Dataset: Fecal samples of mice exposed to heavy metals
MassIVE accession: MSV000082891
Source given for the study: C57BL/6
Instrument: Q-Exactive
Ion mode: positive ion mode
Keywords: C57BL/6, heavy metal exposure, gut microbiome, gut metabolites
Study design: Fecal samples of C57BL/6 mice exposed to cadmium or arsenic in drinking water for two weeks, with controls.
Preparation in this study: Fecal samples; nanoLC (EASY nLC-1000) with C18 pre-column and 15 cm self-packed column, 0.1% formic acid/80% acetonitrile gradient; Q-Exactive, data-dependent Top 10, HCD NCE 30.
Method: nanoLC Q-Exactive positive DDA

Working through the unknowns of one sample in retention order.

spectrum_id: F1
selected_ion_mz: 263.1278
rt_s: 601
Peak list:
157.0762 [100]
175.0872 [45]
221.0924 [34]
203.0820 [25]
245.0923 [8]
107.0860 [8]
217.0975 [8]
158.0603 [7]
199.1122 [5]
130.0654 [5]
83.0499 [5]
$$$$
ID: Tentative composition C15H19O4+. This spectrum alone may not be enough to confirm it. Some main peaks are unassigned, so the spectrum may be mixed.

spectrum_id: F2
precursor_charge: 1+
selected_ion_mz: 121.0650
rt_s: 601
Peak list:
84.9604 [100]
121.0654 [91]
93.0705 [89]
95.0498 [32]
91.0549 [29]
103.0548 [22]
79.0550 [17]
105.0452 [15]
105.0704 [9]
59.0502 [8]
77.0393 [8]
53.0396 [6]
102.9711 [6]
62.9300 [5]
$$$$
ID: Ion formula C8H9O+; adduct and structure open.

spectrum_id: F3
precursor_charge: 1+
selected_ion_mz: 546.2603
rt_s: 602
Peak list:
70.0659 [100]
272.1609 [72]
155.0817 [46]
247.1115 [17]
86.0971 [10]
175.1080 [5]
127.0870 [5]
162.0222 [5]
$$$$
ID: Small ions: 86.0971 C5H12N+, 70.0659 C4H8N+.

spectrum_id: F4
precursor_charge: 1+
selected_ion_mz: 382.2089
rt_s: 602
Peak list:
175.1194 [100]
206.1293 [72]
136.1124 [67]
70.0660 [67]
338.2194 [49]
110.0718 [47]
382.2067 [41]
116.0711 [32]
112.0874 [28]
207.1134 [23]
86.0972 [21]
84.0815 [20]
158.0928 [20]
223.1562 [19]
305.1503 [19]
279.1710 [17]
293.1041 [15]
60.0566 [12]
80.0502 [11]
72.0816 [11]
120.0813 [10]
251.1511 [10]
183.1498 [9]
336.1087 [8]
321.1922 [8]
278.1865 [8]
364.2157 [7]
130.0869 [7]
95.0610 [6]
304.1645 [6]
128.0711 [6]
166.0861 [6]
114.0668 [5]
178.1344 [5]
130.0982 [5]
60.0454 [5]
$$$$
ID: Candidate ion formulas, none certain: C17H28N5O5+ 0.26. Losses from the precursor: CO2 to 338.2194. Small ions: 136.1124 C9H14N+, 116.0711 C5H10NO2+, 70.0660 C4H8N+.

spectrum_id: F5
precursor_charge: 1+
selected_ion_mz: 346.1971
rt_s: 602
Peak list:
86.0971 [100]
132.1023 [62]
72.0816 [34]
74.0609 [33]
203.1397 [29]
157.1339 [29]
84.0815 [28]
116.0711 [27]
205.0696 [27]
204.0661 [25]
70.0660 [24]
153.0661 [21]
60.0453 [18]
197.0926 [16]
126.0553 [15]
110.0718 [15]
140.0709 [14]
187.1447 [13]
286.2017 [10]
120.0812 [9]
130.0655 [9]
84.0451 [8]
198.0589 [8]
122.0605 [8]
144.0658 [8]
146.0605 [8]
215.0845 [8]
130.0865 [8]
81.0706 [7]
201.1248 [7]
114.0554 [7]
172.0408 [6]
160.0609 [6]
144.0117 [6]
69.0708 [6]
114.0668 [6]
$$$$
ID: Assigned ions: 132.1023 C6H14NO2+, 86.0971 C5H12N+, 72.0816 C4H10N+. Tentative composition C15H28N3O6+.
Structure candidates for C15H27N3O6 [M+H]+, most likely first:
  CC(C)CC(NC(=O)C(C)NC(=O)C(C)NC(=O)C(C)O)C(=O)O (in silico), p=5%
  Val-Asp-Ile, CCC(C)C(NC(=O)C(CC(=O)O)NC(=O)C(N)C(C)C)C(=O)O, p=5%
  none of these, p=90%

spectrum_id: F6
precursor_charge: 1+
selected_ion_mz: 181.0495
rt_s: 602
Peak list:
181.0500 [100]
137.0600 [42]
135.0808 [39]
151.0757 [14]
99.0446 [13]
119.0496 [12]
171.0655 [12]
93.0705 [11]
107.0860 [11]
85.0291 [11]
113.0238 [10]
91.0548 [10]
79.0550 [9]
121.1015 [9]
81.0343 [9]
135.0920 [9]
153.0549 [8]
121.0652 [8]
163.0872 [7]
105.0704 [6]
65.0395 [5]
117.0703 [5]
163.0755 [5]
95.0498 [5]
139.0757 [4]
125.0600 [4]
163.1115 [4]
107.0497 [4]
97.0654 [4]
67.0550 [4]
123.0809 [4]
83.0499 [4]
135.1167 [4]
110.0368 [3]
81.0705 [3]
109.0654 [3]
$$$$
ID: Tentative composition C9H9O4+.
Structure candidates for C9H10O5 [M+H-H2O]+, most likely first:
  Syringic acid, COc1cc(C(=O)O)cc(OC)c1O, p=14%
  none of these, p=86%

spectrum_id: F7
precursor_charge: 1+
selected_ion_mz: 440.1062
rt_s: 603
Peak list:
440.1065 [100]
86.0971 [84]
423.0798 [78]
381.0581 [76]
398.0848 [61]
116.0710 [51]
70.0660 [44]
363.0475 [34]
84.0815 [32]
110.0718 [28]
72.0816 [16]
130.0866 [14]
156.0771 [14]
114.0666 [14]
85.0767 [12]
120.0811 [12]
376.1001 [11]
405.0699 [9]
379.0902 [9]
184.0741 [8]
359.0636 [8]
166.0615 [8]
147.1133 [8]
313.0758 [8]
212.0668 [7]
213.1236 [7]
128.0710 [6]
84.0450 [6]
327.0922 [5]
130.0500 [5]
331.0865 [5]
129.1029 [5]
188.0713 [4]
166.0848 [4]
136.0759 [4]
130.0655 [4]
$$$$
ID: Tentative composition C19H19N3NaO8+. Another ion of the same compound would help confirm this.

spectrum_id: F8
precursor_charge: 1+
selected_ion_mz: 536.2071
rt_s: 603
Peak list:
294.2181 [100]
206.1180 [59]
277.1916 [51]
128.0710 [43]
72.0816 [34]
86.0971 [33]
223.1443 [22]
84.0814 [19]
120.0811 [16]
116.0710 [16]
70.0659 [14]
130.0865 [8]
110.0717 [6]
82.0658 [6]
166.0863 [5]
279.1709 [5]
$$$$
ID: Fragment formulas: 294.2181 C16H28N3O2+, 206.1180 C12H16NO2+. C25H34N3O8S+; most likely C25H33N3O8S as [M+H]+. No structure assigned.

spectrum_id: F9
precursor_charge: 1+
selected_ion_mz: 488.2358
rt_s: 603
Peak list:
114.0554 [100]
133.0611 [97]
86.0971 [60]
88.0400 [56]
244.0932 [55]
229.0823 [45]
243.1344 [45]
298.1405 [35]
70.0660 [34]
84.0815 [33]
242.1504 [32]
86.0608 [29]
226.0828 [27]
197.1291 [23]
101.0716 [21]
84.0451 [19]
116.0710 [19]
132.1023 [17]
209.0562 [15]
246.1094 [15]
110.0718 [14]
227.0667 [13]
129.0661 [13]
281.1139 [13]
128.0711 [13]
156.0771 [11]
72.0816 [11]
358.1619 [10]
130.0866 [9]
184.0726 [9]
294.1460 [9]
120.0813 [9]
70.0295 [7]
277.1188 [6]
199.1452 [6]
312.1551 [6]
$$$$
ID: Main product ions: 133.0611 C4H9N2O3+, 114.0554 C5H8NO2+, 88.0400 C3H6NO2+, 86.0971 C5H12N+. C20H34N5O9+; most likely C20H33N5O9 as [M+H]+. No structure assigned. Class: Carboxylic acids and derivatives.

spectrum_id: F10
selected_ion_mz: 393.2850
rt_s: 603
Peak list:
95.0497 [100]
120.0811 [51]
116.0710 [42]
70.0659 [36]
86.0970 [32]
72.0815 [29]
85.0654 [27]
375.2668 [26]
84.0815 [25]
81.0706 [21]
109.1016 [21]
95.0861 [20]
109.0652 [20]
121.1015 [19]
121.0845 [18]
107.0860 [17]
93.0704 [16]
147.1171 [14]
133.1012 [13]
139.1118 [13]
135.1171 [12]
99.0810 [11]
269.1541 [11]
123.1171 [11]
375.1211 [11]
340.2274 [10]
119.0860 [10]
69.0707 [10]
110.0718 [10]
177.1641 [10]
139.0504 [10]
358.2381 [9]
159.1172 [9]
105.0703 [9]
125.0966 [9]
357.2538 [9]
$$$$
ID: Small ions: 120.0811 C8H10N+, 116.0710 C5H10NO2+, 95.0497 C6H7O+.

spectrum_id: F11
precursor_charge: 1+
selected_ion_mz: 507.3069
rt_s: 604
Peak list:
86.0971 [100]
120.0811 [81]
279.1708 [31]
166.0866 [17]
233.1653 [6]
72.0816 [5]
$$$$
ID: Candidate ion formulas, none certain: C27H43N2O7+ 0.56. If C27H43N2O7+: peaks explained: 279.1708 C15H23N2O3+, 120.0811 C8H10N+, 86.0971 C5H12N+.

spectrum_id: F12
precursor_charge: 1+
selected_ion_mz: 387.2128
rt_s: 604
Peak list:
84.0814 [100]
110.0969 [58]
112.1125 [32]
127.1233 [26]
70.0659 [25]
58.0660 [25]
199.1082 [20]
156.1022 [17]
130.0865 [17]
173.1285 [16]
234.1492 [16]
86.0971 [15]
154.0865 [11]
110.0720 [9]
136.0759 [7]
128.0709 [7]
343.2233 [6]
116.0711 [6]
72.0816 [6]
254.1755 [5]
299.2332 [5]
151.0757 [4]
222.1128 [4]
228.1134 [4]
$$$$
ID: Candidate ion formulas, none certain: C18H31N2O7+ 0.47. Small ions: 112.1125 C7H14N+, 110.0969 C7H12N+, 84.0814 C5H10N+.

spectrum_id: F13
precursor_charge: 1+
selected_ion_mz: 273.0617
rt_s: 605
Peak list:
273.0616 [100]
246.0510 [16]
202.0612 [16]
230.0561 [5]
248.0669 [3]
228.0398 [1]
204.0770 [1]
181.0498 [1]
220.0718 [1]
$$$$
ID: Candidate ion formulas, none certain: C12H9N4O4+ 0.83. The first would be C12H8N4O4 as [M+H]+. Losses from the precursor: HCN to 246.0510, HNCO to 230.0561.

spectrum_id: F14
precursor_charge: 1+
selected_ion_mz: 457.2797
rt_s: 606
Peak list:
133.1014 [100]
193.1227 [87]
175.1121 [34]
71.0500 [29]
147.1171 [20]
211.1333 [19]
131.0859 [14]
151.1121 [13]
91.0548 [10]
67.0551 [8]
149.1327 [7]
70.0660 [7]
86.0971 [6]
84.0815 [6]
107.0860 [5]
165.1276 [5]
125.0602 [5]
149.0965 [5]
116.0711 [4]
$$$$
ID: Tentative composition C24H41O8+.

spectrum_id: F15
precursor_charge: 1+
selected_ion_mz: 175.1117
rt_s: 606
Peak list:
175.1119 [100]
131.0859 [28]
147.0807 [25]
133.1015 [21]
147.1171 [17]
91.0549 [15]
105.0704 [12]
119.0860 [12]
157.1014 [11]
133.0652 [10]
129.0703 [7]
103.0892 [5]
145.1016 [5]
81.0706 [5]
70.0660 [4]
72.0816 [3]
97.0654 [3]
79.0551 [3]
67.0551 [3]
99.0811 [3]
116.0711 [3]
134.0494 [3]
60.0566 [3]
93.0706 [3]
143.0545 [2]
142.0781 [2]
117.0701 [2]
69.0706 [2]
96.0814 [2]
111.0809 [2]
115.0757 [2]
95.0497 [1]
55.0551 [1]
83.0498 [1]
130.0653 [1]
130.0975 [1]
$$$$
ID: Losses from the precursor: H2O to 157.1014, CO to 147.1171, C2H4 to 147.0807, C2H2O to 133.1015. Small ions: 147.1171 C11H15+, 133.1015 C10H13+, 131.0859 C10H11+.

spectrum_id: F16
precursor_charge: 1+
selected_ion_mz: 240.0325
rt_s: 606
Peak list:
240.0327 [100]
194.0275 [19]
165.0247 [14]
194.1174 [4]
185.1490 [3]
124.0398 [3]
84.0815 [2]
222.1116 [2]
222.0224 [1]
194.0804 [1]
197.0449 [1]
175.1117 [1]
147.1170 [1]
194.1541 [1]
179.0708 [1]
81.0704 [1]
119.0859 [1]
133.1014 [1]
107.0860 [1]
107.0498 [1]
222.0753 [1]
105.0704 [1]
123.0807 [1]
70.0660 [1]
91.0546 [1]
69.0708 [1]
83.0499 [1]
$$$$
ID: Candidate ion formulas, none certain: C10H10NO4S+ 0.91. The first would be C10H9NO4S as [M+H]+. If C10H10NO4S+: fragments: 222.0224 C10H8NO3S+, 194.0275 C9H8NO2S+, 124.0398 C6H6NO2+, 107.0498 C7H7O+. Losses from the precursor: CH2O2 to 194.0275.
